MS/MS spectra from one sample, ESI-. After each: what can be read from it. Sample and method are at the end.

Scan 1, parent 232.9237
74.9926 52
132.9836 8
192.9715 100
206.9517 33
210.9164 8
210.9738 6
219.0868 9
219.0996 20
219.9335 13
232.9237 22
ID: Likely inorganic or metal-containing ion. (p = 0.80). RT = 18.8 min Collision energy 35.

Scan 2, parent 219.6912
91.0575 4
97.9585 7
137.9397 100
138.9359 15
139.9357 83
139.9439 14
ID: Likely inorganic or metal-containing ion. (p = 0.65). RT = 14.8 min Collision energy 35.

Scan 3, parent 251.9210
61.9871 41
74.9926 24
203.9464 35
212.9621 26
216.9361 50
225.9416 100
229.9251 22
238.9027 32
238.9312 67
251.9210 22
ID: Likely inorganic or metal-containing ion. (p = 0.80). RT = 16.7 min Collision energy 35.

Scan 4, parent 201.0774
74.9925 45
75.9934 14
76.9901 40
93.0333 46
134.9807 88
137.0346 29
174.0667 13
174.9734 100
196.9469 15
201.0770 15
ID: Mass differences fit HCN to 174.0667. RT = 14.3 min Collision energy 35.

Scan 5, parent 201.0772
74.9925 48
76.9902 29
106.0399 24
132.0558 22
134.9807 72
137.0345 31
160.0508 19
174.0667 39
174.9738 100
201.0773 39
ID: Mass differences fit HCN to 174.0667. RT = 15.4 min Collision energy 35.

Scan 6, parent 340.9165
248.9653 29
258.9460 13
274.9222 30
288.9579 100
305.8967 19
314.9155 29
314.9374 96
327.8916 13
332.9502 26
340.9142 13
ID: Likely inorganic or metal-containing ion. (p = 0.80). RT = 16.8 min Collision energy 35.

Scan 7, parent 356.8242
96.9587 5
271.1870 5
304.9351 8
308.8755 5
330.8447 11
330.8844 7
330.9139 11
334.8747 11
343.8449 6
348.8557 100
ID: Likely inorganic or metal-containing ion. (p = 0.65). RT = 15.1 min Collision energy 35.

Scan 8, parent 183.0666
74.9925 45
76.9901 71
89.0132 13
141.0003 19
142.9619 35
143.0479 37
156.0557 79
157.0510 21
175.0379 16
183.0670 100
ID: Tentative composition C9H11O4-. Much of the strong signal is not assigned to this ion. RT = 20.0 min Collision energy 35.

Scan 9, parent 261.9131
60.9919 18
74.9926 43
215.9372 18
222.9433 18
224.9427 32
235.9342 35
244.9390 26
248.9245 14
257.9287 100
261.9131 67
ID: Likely inorganic or metal-containing ion. (p = 0.80). RT = 18.1 min Collision energy 35.

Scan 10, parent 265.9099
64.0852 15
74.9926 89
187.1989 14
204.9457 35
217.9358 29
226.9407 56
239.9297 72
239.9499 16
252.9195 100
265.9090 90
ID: Likely inorganic or metal-containing ion. (p = 0.80). RT = 17.5 min Collision energy 35.

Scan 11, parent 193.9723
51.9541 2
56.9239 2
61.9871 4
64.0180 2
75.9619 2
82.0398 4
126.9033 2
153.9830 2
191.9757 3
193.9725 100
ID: Likely inorganic or metal-containing ion. (p = 0.65). RT = 22.3 min Collision energy 35.

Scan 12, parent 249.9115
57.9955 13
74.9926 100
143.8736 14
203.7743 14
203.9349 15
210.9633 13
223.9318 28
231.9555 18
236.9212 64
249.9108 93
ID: Likely inorganic or metal-containing ion. (p = 0.65). RT = 18.5 min Collision energy 35.

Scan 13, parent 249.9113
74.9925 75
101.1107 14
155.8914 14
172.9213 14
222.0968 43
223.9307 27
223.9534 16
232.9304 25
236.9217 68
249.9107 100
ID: Likely inorganic or metal-containing ion. (p = 0.65). RT = 17.8 min Collision energy 35.

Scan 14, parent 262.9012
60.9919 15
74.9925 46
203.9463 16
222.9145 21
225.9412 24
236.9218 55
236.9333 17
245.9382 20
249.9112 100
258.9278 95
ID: Likely inorganic or metal-containing ion. (p = 0.80). RT = 19.7 min Collision energy 35.

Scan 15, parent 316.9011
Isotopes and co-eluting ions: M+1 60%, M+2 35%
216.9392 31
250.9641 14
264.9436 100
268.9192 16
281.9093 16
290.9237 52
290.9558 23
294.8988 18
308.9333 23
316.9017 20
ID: Likely inorganic or metal-containing ion. (p = 0.80). RT = 16.4 min Collision energy 35.

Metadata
Instrument: Q Exactive
Sample metadata: dose: 90 nM; time: 12 hours; setting: Puget Sound seawater, 8 m depth, summer; method: HILIC negative mode DDA; treatment: 13C7,15N-labelled homarine; latitude and longitude as deposited: 48.15 N, 123.01 W; material: marine particulate matter on filter
Project: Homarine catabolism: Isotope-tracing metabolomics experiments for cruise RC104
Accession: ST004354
